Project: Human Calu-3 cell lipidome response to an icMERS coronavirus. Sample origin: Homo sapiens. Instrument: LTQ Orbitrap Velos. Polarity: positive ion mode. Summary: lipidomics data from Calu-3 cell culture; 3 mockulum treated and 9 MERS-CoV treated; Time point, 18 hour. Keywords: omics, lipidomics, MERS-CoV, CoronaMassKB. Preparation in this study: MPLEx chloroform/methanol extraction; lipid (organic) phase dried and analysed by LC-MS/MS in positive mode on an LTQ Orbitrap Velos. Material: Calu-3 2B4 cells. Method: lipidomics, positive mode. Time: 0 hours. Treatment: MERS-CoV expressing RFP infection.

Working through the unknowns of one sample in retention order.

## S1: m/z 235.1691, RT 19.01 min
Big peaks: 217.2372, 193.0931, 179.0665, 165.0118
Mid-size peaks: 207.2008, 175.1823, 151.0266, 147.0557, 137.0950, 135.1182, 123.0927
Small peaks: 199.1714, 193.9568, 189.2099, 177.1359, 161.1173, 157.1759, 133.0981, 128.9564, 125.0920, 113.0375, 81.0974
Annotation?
Ion formula C15H23O2+; adduct and structure open. This scan alone may not settle the call. Much of the strong signal is not assigned to this ion.

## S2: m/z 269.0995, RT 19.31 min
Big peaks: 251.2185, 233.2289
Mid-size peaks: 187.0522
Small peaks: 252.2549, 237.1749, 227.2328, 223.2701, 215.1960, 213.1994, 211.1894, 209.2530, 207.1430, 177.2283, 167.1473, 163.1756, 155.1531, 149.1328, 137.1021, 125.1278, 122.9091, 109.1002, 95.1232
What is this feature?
Tentative composition C17H17OS+. This scan alone may not settle the call.

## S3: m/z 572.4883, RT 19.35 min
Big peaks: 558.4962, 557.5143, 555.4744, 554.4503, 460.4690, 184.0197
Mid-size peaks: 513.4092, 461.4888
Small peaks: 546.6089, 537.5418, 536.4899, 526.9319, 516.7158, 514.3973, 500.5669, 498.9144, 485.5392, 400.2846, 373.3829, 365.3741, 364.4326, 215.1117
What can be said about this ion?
Tentative composition C33H66NO6+. This scan alone may not settle the call.

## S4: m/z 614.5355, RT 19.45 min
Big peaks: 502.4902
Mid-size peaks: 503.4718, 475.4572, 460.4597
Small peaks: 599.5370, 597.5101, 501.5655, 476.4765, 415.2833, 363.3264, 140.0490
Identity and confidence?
Tentative composition C36H72NO6+. This scan alone may not settle the call.

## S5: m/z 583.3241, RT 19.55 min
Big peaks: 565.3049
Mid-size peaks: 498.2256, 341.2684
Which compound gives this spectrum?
Tentative composition C32H48NaO8+. This scan alone may not settle the call.

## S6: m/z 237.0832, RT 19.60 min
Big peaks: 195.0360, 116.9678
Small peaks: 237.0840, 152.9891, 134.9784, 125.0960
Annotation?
Likely calcium adduct ion: CaC8H21O3S+.

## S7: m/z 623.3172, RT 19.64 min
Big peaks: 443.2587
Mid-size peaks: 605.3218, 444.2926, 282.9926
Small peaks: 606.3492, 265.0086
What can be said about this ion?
Ion formula C27H53NaO12P+; adduct and structure open. This scan alone may not settle the call.

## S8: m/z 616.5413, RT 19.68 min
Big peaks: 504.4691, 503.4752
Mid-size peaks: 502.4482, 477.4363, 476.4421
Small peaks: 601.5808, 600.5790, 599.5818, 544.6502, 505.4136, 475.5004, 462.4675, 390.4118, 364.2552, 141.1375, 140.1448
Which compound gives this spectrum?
Tentative composition C36H72NO6+. What was isolated is the M+2 isotope of that ion.

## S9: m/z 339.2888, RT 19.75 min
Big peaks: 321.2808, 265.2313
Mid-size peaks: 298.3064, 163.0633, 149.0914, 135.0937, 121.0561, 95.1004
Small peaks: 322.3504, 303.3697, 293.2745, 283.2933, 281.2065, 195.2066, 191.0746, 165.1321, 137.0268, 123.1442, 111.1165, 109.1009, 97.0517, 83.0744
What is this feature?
Tentative composition C21H39O3+.

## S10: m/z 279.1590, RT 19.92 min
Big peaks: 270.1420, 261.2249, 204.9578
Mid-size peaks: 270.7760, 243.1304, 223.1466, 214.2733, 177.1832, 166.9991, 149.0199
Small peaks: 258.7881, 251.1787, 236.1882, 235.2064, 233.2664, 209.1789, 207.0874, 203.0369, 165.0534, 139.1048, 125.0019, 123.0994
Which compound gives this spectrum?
Tentative composition C16H23O4+. This scan alone may not settle the call. Much of the strong signal is not assigned to this ion.

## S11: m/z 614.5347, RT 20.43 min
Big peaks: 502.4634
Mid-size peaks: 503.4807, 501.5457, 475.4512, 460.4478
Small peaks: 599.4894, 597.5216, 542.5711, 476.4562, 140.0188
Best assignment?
Reads as inorganic or metal-containing ion. This scan alone may not settle the call.

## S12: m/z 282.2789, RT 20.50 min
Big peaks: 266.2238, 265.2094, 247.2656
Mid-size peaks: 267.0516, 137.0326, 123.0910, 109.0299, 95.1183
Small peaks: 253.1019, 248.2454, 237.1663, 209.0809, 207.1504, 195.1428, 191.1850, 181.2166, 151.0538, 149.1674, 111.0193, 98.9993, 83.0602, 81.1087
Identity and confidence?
Tentative composition C18H36NO+. Much of the strong signal is not assigned to this ion.

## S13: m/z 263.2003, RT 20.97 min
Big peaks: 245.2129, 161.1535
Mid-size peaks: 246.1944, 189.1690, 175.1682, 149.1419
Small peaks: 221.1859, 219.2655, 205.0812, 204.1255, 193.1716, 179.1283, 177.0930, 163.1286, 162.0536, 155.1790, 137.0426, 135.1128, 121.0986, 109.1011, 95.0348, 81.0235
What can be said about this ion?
Tentative composition C17H27O2+. Much of the strong signal is not assigned to this ion.

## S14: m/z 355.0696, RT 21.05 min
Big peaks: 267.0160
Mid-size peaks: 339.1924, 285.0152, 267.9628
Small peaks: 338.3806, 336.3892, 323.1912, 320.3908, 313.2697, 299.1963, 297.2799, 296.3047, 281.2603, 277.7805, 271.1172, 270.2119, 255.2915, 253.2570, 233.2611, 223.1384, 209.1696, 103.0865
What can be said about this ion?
Reads as siloxane background ion. This scan alone may not settle the call.

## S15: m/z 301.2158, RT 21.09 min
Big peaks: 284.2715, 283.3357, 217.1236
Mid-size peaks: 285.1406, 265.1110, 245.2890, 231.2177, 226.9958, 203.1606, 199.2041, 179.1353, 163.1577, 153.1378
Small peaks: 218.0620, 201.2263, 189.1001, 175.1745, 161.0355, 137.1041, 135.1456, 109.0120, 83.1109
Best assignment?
Ion formula C20H29O2+; adduct and structure open. This scan alone may not settle the call.
